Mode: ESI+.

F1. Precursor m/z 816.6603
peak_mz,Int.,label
637.5969,200,
636.5923,385,C40H78NO4+
447.3474,119,C28H47O4+
339.1591,240,C21H23O4+
301.1430,123,C18H21O4+
299.1270,951,C18H19O4+
297.1167,141,C11H21O9+
286.1178,129,
285.1114,313,C17H17O4+
283.1323,305,C18H19O3+
281.1169,162,C18H17O3+
280.2628,229,C18H34NO+
262.2526,285,C18H32N+
151.0753,188,C9H11O2+
149.1325,205,C11H17+
147.1167,170,C11H15+
137.1324,149,C10H17+
135.1167,249,C10H15+
133.1012,186,C10H13+
123.1168,204,C9H15+
121.1011,291,C9H13+
119.0869,153,
109.1012,406,C8H13+
107.0855,287,C8H11+
105.0699,136,C8H9+
95.0855,555,C7H11+
93.0699,303,C7H9+
81.0700,999,C6H9+
Result: C46H90NO10+; most likely C46H89NO10 as [M+H]+. No structure assigned. This scan alone may not settle the call. Retention 363 s.

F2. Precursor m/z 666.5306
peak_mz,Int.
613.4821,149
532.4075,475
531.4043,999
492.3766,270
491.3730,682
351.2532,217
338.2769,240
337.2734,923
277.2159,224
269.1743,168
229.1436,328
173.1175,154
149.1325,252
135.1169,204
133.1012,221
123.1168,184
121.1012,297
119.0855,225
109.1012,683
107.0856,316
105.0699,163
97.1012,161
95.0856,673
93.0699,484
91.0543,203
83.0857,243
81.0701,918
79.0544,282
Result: Fragments with one fitting formula: 149.1325 C11H17+, 135.1169 C10H15+, 133.1012 C10H13+, 123.1168 C9H15+, 121.1012 C9H13+, 119.0855 C9H11+, 109.1012 C8H13+, 107.0856 C8H11+, 105.0699 C8H9+, 97.1012 C7H13+, 95.0856 C7H11+, 93.0699 C7H9+, 91.0543 C7H7+, 83.0857 C6H11+, 81.0701 C6H9+, 79.0544 C6H7+. Possible markers: 91.0543 (benzyl or tropylium). Retention 367 s.

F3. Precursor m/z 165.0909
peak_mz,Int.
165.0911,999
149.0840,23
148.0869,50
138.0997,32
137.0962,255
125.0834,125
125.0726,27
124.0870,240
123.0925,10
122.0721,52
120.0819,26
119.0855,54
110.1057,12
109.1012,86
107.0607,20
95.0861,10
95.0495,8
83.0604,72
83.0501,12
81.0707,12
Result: Neutral losses: CO to 137.0962, CH2O2 to 119.0855. Fragments with one fitting formula: 120.0819 C8H10N+, 119.0855 C9H11+, 109.1012 C8H13+. Retention 371 s.

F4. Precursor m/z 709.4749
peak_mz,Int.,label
709.4775,240,precursor
607.3907,37,
599.5008,253,C37H68NaO4+
598.4885,311,
597.4854,613,
576.5065,76,
575.5035,151,
552.3322,39,
551.3281,45,
496.2693,42,
495.2650,65,
453.2368,41,C22H39NaO6P+
447.3465,36,
440.2075,38,
439.2036,56,
308.1482,101,
135.1165,37,
134.9817,999,CH5NaO4P+
133.1011,35,
123.1167,59,C9H15+
121.1012,50,C9H13+
109.1012,107,C8H13+
95.0855,215,C7H11+
93.0699,74,C7H9+
85.1013,42,C6H13+
83.0856,67,C6H11+
81.0700,212,C6H9+
79.0544,44,C6H7+
Result: C38H71NaO8P+; most likely C38H71O8P as [M+Na]+. No structure assigned. Class: Glycerophospholipids. Retention 369 s.
Candidates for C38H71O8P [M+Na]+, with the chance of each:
CCCCCC=CCC=CCCCCCCCC(=O)OC(COC(=O)CCCCCCCCCCCCCCC)COP(=O)(O)OC: 0.30
CCCC=CCC=CCCCCCCCC(=O)OC(COC(=O)CCCCCCCCCCCCCCCCC)COP(=O)(O)OC: 0.07
something else: 0.63

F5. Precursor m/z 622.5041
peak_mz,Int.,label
587.4664,188,C37H63O5+ loss of H2O + NH3
309.2419,242,C19H33O3+
293.2461,184,C19H33O2+
278.2193,199,
277.2158,999,C18H29O2+
275.2001,165,C18H27O2+
261.2211,235,C18H29O+
195.1380,232,C12H19O2+
179.1431,138,C12H19O+
161.1327,179,C12H17+
159.1170,229,C12H15+
151.1116,147,C10H15O+
149.1326,289,C11H17+
147.1169,171,C11H15+
135.1167,285,C10H15+
133.1010,225,C10H13+
131.0853,151,C10H11+
123.1167,213,C9H15+
121.1012,312,C9H13+
119.0854,163,C9H11+
109.1012,410,C8H13+
107.0856,286,C8H11+
105.0698,167,C8H9+
95.0855,643,C7H11+
93.0699,330,C7H9+
91.0542,143,C7H7+
81.0700,653,C6H9+
79.0544,200,C6H7+
Result: Best ion formula, uncertain: C37H68NO6+. Retention 363 s.
Candidates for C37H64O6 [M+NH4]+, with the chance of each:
CCCCCC1OC1CC=CCCCCCCCC(=O)OCOC(=O)CCCCCCCC=CCC1OC1CCCCC: 0.22
something else: 0.78

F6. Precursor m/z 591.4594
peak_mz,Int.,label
591.4613,999,precursor
557.4564,35,
479.2617,23,
447.3455,24,C26H48NaO4+
336.2221,33,
335.2190,166,C18H32NaO4+
293.2464,30,
277.2157,65,
221.1152,37,C11H18NaO3+
211.0604,35,
177.0546,44,C10H9O3+
173.1325,28,C13H17+
149.1325,31,C11H17+
147.1171,24,C11H15+
137.1325,26,C10H17+
135.1167,47,C10H15+
133.1012,27,C10H13+
123.1167,50,C9H15+
121.1012,53,C9H13+
119.0855,25,C9H11+
109.1012,76,C8H13+
107.0856,48,C8H11+
97.1012,28,C7H13+
95.0856,155,C7H11+
93.0699,60,C7H9+
83.0856,28,C6H11+
81.0701,148,C6H9+
79.0544,30,C6H7+
Result: Best ion formula, uncertain: C34H64NaO6+. Retention 368 s.

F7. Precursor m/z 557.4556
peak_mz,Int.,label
447.3474,202,C28H47O4+
352.2708,255,
351.2672,387,
325.2518,227,C23H33O+
262.2531,356,
211.1487,268,C16H19+
187.1486,249,C14H19+
175.1483,524,C13H19+
173.1324,238,C13H17+
169.1038,241,
161.1347,186,
159.1171,327,C12H15+
157.1012,255,C12H13+
147.1169,333,C11H15+
145.1030,379,
135.1172,318,C10H15+
133.1012,605,C10H13+
131.0872,186,
123.1170,214,C9H15+
121.1012,486,C9H13+
119.0856,999,C9H11+
109.1013,374,C8H13+
107.0855,381,C8H11+
105.0699,477,C8H9+
95.0856,796,C7H11+
94.0652,208,
93.0699,477,C7H9+
81.0700,729,C6H9+
Result: Best ion formula, uncertain: C36H61O4+. Retention 365 s.

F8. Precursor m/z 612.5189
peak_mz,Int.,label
335.2576,354,C21H35O3+
295.2259,403,C18H31O3+
277.2158,693,C18H29O2+
261.2210,250,C18H29O+
259.2052,261,C18H27O+
195.1378,361,C12H19O2+
173.1345,274,
173.1195,809,C12H15N+•
161.1325,271,C12H17+
159.1169,338,C12H15+
155.1066,257,C9H15O2+
149.1325,432,C11H17+
147.1168,352,C11H15+
145.1010,264,C11H13+
135.1168,480,C10H15+
133.1011,415,C10H13+
131.0855,262,C10H11+
123.1167,312,C9H15+
121.1012,564,C9H13+
119.0855,383,C9H11+
109.1012,862,C8H13+
107.0855,426,C8H11+
105.0698,257,C8H9+
95.0855,862,C7H11+
93.0699,539,C7H9+
83.0857,305,C6H11+
81.0700,999,C6H9+
79.0544,272,C6H7+
Result: Best ion formula, uncertain: C36H70NO6+. Retention 371 s.

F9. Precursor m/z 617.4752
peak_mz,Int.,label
617.4752,999,precursor
447.3538,13,
336.2223,52,
335.2189,190,C18H32NaO4+
317.2133,14,C20H29O3+
293.2463,24,
279.2360,20,
243.2151,11,
235.1335,15,C14H19O3+
221.1147,51,C11H18NaO3+
177.0548,55,C10H9O3+
173.1324,18,C13H17+
161.1345,13,
145.0300,11,
137.1342,16,
135.1187,20,
133.1028,11,
131.0870,10,
123.1169,24,C9H15+
121.1011,23,C9H13+
119.0867,14,C9H11+
109.1012,40,C8H13+
107.0865,16,C8H11+
105.0708,11,C8H9+
95.0854,75,C7H11+
93.0700,19,C7H9+
83.0864,15,C6H11+
81.0701,73,C6H9+
Result: C36H66NaO6+; most likely C36H66O6 as [M+Na]+. No structure assigned. This scan alone may not settle the call. Retention 369 s.

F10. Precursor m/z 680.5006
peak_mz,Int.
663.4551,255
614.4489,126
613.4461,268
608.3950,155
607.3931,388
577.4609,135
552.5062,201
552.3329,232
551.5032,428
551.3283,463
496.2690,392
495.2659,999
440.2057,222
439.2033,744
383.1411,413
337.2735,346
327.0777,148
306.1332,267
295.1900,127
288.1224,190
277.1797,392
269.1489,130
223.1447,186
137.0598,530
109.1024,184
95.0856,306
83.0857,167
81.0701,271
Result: Fragments with one fitting formula: 95.0856 C7H11+, 83.0857 C6H11+, 81.0701 C6H9+. Retention 365 s.

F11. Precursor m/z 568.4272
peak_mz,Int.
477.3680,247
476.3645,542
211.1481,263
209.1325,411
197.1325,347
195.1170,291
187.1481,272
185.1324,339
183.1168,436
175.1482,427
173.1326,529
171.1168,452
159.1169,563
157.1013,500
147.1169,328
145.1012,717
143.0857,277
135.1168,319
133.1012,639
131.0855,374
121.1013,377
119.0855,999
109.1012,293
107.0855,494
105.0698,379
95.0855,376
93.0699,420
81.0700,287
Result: Fragments with one fitting formula: 173.1326 C13H17+, 171.1168 C13H15+, 159.1169 C12H15+, 157.1013 C12H13+, 147.1169 C11H15+, 145.1012 C11H13+, 143.0857 C11H11+, 135.1168 C10H15+, 133.1012 C10H13+, 131.0855 C10H11+, 121.1013 C9H13+, 119.0855 C9H11+, 109.1012 C8H13+, 107.0855 C8H11+, 105.0698 C8H9+, 95.0855 C7H11+, 93.0699 C7H9+, 81.0700 C6H9+. Candidate ion formulas, none certain: C36H59NO2P+ 0.08. Retention 369 s.

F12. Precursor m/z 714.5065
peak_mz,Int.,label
603.5359,95,
602.5234,113,
601.5140,217,
600.5062,534,
599.5034,999,
575.5037,507,C37H67O4+
447.3465,105,C28H47O4+
339.1440,114,
337.2722,100,C21H37O3+
321.1344,73,
263.2367,160,C18H31O+
155.0104,108,C3H8O5P+
147.1168,90,C11H15+
137.1342,107,
135.1170,146,C10H15+
133.1012,109,C10H13+
123.1169,187,C9H15+
121.1011,173,C9H13+
119.0855,87,C9H11+
109.1012,342,C8H13+
107.0856,170,C8H11+
97.1022,107,C7H13+
95.0855,652,C7H11+
93.0699,234,C7H9+
91.0543,73,C7H7+
83.0856,155,C6H11+
81.0700,696,C6H9+
79.0544,143,C6H7+
Result: Best ion formula, uncertain: C39H73NO8P+. Retention 362 s.

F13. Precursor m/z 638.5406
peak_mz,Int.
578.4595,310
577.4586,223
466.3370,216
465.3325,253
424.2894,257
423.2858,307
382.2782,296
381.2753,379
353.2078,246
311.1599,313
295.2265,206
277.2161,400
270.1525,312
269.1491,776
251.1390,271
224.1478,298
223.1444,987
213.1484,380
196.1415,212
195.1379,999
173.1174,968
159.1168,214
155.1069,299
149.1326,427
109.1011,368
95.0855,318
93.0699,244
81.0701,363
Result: Fragments with one fitting formula: 159.1168 C12H15+, 149.1326 C11H17+, 109.1011 C8H13+, 95.0855 C7H11+, 93.0699 C7H9+, 81.0701 C6H9+. Retention 364 s.

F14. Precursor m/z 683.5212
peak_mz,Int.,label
573.4877,121,
447.3479,33,
382.2219,47,C20H32NO6+
364.2119,97,C20H30NO5+
326.1593,91,C16H24NO6+
317.2469,33,
309.1518,206,
308.1485,999,C16H22NO5+
308.1158,48,
291.1417,31,
290.1380,179,C16H20NO4+
280.1539,104,C15H22NO4+
272.1278,56,C16H18NO3+
263.1494,33,
262.1433,186,C15H20NO3+
245.1365,40,
244.1330,183,C15H18NO2+
234.1489,129,C14H20NO2+
218.1542,50,C14H20NO+
217.1251,41,
216.1384,141,C14H18NO+
174.1277,40,C12H16N+
95.0855,36,
81.0701,35,
Result: Best ion formula, uncertain: C38H71N2O8+. Retention 369 s.

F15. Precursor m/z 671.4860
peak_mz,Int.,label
671.4854,999,precursor
611.4835,9,
575.5128,11,
531.3641,13,C30H52NaO6+
392.2495,31,
391.2454,114,C21H36NaO5+
338.2823,12,
337.2794,32,
336.2224,69,
335.2188,287,C18H32NaO4+
335.1628,9,
334.2065,12,
333.2026,14,C18H30NaO4+
322.3150,11,
320.2955,16,
294.1328,14,
284.1488,12,
251.1510,19,
250.1431,24,
210.0764,19,
208.1337,15,
182.0834,11,
121.1027,10,
109.1011,16,C8H13+
95.0856,30,C7H11+
93.0707,10,
83.0857,13,C6H11+
81.0701,35,C6H9+
Result: Best ion formula, uncertain: C39H68NaO7+. Retention 368 s.

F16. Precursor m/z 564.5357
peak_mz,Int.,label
547.5254,44,
546.5248,76,C36H68NO2+ loss of H2O
327.3364,45,
310.3092,164,C20H40NO+
309.3253,51,
299.3051,46,
284.2950,43,C18H38NO+
282.2783,171,C18H36NO+
281.2991,60,
280.2631,135,C18H34NO+
263.2561,210,
262.2526,999,C18H32N+
250.2565,49,
133.1027,30,
121.1011,32,
119.0857,42,C9H11+
109.1013,31,
95.0856,47,C7H11+
94.0652,86,C6H8N+
93.0702,34,
81.0700,65,C6H9+
Result: Tentatively the lipid Cer 36:2;O2 (C36H69NO3, [M+H]+). This scan alone may not settle the call. Retention 364 s.

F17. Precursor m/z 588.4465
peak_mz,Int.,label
447.3464,36,
287.1483,51,C14H23O6+
277.2159,38,
269.1381,86,C14H21O5+
214.0791,117,
213.0758,999,C10H13O5+
195.0652,132,C10H11O4+
185.0809,71,C9H13O4+
177.0546,58,C10H9O3+
167.0703,117,C9H11O3+
149.0597,81,C9H9O2+
139.0753,82,C8H11O2+
123.0804,38,
121.0648,45,C8H9O+
109.1012,33,
95.0856,67,C7H11+
81.0700,64,C6H9+
Result: C32H62NO8+; most likely C32H58O8 as [M+NH4]+. No structure assigned. Class: Carboxylic acids and derivatives. Retention 366 s.
Candidates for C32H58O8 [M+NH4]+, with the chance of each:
tris(2-ethylhexyl) 2-acetyloxypropane-1,2,3-tricarboxylate, CCCCC(CC)COC(=O)CC(CC(=O)OCC(CC)CCCC)(OC(C)=O)C(=O)OCC(CC)CCCC: 0.27
something else: 0.73

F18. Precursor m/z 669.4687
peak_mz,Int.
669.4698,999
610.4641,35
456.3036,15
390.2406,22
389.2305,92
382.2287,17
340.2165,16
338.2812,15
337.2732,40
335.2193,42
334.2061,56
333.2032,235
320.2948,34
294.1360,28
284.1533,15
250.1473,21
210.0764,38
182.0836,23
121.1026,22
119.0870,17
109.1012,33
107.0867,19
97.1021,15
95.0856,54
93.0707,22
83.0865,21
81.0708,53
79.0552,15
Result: Fragments with one fitting formula: 109.1012 C8H13+, 107.0867 C8H11+, 97.1021 C7H13+, 95.0856 C7H11+, 93.0707 C7H9+, 83.0865 C6H11+, 81.0708 C6H9+, 79.0552 C6H7+. Retention 370 s.

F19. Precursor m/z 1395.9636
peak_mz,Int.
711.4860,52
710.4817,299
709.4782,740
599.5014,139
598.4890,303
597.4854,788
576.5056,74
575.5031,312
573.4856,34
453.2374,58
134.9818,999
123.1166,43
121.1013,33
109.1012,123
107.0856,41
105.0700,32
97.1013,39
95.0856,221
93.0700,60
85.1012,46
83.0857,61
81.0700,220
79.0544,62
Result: The ion is C76H142NaO16P2+. This ion alone may not settle the call. Some main peaks are unassigned, so the spectrum may be mixed. Retention 371 s.

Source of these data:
Species: Zea mays
Mass spectrometer: Q-Exactive
Preparation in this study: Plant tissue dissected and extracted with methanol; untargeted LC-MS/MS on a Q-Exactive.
Material: corn plant tissue
Treatment: untreated control
Extract: methanol
Study: Corn-Bacillus Interaction V
